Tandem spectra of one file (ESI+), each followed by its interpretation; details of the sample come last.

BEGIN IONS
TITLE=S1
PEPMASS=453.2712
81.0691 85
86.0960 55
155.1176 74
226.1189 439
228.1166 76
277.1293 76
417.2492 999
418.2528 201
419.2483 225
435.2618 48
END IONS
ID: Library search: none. No formula scored well. Precursor loses 2 H2O to 417.2492. Fragments with one fitting formula: 155.1176 C8H15N2O+, 86.0960 C5H12N+, 81.0691 C6H9+. tR 8.4 min.

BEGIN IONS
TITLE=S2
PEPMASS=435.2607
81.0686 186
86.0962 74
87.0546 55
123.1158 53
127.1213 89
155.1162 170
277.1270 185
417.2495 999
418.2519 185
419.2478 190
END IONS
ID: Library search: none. No formula scored well. Precursor loses H2O to 417.2495. Fragments with one fitting formula: 123.1158 C9H15+, 87.0546 C3H7N2O+, 86.0962 C5H12N+. tR 8.4 min.

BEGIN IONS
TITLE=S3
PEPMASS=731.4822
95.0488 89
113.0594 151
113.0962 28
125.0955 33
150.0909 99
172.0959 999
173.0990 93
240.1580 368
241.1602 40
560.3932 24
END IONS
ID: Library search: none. No formula scored well. Fragments with one fitting formula: 172.0959 C8H14NO3+, 150.0909 C9H12NO+, 113.0594 C6H9O2+, 95.0488 C6H7O+. tR 8.4 min.

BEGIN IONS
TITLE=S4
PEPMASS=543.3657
85.0643 483 C5H9O+
95.0857 145 C7H11+
99.0427 223 C5H7O2+
107.0845 136 C8H11+
113.0948 830 C7H13O+
125.0953 999 C8H13O+
131.0854 115 C10H11+
135.0813 120
141.0907 250 C8H13O2+
543.3627 179 C33H51O6+ (precursor)
END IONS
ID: The ion is C33H51O6+. A better scan would help confirm this. tR 8.4 min.

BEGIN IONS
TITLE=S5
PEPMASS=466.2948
91.0531 97 C7H7+
93.0687 191 C7H9+
95.0487 130 C6H7O+
95.0840 110
109.0627 116
131.0849 141 C10H11+
174.1261 252 C12H16N+
356.1828 596 C21H26NO4+ loss of C8H14
357.1865 98
466.2926 999 C29H40NO4+ (precursor)
END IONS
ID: Ion formula probably C29H40NO4+. tR 8.5 min.
Ranked candidates for C29H39NO4 [M+H]+: Heronamide A, CCCC=CC=CCC1CC(O)C2C3C(C)=CC4C=CC(O)C(O)C4C(C)=CC=CC3C(=O)N12, p=0.09; Nivelactam B, CCCC=CC=CCC1CC(O)C(O)C2C(C)=CC3C=CC4OC4C3C(C)=CC=CC2C(=O)N1, p=0.05; other, p=0.86

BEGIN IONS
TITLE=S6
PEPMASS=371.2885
84.0798 111 C5H10N+
102.0905 999 C5H12NO+
123.1156 228 C9H15+
183.0284 285
196.1325 267 C11H18NO2+ loss of C9H21NO2
211.0238 162
335.2684 691 C20H35N2O2+ loss of 2 H2O
336.2703 149
343.0794 360
353.2775 198 C20H37N2O3+ loss of H2O
END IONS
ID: Likely formula C20H38N2O4 ([M+H]+, ion C20H39N2O4+). tR 8.5 min.

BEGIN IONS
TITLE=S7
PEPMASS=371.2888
81.0690 69 C6H9+
84.0800 77 C5H10N+
86.0961 310 C5H12N+
109.1006 234 C8H13+
140.1425 682 C9H18N+
141.1449 89
158.1521 98
209.1633 189 C12H21N2O+ loss of C8H18O3
335.2673 999 C20H35N2O2+ loss of 2 H2O
336.2706 108
END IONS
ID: Likely formula C20H38N2O4 ([M+H]+, ion C20H39N2O4+). tR 8.6 min.

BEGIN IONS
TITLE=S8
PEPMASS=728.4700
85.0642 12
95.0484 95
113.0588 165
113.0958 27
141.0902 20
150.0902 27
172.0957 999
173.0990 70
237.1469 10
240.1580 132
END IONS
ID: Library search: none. Ranked ion formulas (unconfirmed): C42H66NO9+ (91% of fragment height). If right, neutral C42H65NO9, [M+H]+. Under C42H66NO9+: fragments: 240.1580 C13H22NO3+, 172.0957 C8H14NO3+, 113.0588 C6H9O2+, 95.0484 C6H7O+. tR 8.6 min.

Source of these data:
Sample origin: Streptomyces sp. BRA-346
MS platform: ESI-qQTOF Impact II
Treatment: ampicillin
Extract: ethyl acetate crude extract
Medium: A1 medium
Dose: 100 ug/ml
Study: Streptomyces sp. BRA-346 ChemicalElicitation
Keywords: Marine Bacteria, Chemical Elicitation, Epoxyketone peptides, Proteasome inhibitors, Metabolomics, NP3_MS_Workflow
